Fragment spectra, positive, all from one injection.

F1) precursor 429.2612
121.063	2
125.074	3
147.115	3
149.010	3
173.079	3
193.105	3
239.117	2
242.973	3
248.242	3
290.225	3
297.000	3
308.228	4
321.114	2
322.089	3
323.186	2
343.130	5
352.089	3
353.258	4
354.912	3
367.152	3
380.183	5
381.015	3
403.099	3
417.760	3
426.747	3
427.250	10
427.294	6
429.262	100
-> Best ion formula, uncertain: C24H38NaO5+. A better scan would help confirm this. Elutes at 4.3 min.

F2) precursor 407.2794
145.105	4
147.119	5
159.118	5	C12H15+
161.132	4
171.117	4	C13H15+
183.118	4	C14H15+
191.107	4
197.132	6
199.148	6	C15H19+
213.163	13	C16H21+
231.176	4	C16H23O+
237.161	3
243.137	17
245.152	6
257.151	4
271.172	5
307.245	14
308.245	7
325.256	4
335.238	14	C24H31O+ (H8O4 lost)
353.247	100	C24H33O2+ (3 H2O lost)
354.249	24
355.258	4
371.259	61	C24H35O3+ (2 H2O lost)
372.259	11
389.269	67	C24H37O4+ (H2O lost)
390.275	14
407.281	24	C24H39O5+ (precursor)
-> Tentatively 3-alpha-7-beta-12-keto, CC(CCC(=O)O)C1CCC2C3C(O)CC4CC(O)CCC4(C)C3CC(=O)C12C (C24H38O5, [M+H]+). Likely class: Steroids and steroid derivatives. Elutes at 4.3 min.
Candidates for C24H38O5 [M+H]+, with the chance of each: 3-alpha-7-beta-12-keto, CC(CCC(=O)O)C1CCC2C3C(O)CC4CC(O)CCC4(C)C3CC(=O)C12C, p=0.57 | 3alpha,12beta-Dihydroxy-11-oxo-5beta-cholan-24-oic Acid, CC(CCC(=O)O)C1CCC2C3CCC4CC(O)CCC4(C)C3C(=O)C(O)C12C, p=0.05 | CC(CCC(=O)O)C1CC(=O)C2C3CCC4CC(O)CCC4(C)C3CC(O)C12C, p=0.04 | something else, p=0.34

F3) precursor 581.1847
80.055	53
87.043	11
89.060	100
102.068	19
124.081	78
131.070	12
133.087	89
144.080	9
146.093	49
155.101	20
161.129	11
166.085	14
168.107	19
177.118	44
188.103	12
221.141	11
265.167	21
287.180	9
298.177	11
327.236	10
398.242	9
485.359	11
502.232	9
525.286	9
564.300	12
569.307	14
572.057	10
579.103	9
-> By mass alone: 161.129 C7H17N2O2+, 89.060 C4H9O2+. Elutes at 4.3 min.

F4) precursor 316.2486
84.082	4	C5H10N+
85.029	54	C4H5O2+
91.054	5	C7H7+
95.086	4	C7H11+
105.032	4
116.026	5
122.106	4
135.065	5	C5H11O4+
149.060	48	C9H9O2+
150.067	15	C9H10O2+•
158.998	5
161.134	4	C12H17+
177.021	5
187.080	4
189.093	6
194.948	4
225.071	5
230.923	5
237.093	5
257.041	5
257.168	5
266.126	4
273.027	5
283.142	4
289.161	4
296.159	5
307.026	5
316.250	100	C17H34NO4+ (precursor)
-> Best ion formula, uncertain: C17H34NO4+. Likely class: Fatty Acyls. Elutes at 4.3 min.

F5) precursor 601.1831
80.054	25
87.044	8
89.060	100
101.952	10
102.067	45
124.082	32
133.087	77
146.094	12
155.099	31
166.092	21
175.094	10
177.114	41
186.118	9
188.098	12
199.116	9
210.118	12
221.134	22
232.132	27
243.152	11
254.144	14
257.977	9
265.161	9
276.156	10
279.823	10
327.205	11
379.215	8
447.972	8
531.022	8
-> By mass alone: 89.060 C4H9O2+, 87.044 C4H7O2+. Elutes at 4.3 min.

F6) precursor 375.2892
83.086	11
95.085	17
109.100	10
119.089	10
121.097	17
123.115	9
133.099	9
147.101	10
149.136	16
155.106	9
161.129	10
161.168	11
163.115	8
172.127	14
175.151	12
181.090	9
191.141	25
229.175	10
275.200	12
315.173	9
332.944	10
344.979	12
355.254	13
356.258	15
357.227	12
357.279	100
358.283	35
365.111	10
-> Ion formula C24H39O3+; adduct and structure open. Much of the strong signal is not assigned to this ion. Elutes at 4.4 min.

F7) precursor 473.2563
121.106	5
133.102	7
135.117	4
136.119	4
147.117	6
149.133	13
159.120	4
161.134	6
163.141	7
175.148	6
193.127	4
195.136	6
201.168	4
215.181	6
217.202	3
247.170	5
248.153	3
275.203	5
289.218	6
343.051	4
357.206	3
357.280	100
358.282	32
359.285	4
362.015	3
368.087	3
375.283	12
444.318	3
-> Ion formula C24H41O7S+; adduct and structure open. A better scan would help confirm this. Elutes at 4.4 min.

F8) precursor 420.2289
105.077	6
130.064	21	C9H8N+
131.069	5
134.097	4	C9H12N+
139.008	4
146.104	4
148.087	7	C8H10N3+
166.089	26
167.087	5	C13H11+
175.100	4
179.064	5
180.100	14
207.082	5	C15H11O+
221.107	4	C15H13N2+
227.181	7	C17H23+
235.123	5	C16H15N2+
236.131	5
275.194	4
277.131	7
291.170	15	C16H23N2O3+
292.169	5	C20H22NO+
294.697	5
295.101	9
295.144	100	C18H19N2O2+
296.147	24
298.133	5
303.174	13	C22H23O+
304.004	5
-> Best ion formula, uncertain: C25H30N3O3+. Elutes at 4.4 min.

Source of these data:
Organism or sample type: Homo sapiens
MS platform: impact
Run details: method: C18 reverse phase, ESI positive, Maxis Impact HD; extract: ethanol-water (9:1); material: feces; clinical group: healthy; time: day 12
Title: Malawi Legume Study
MassIVE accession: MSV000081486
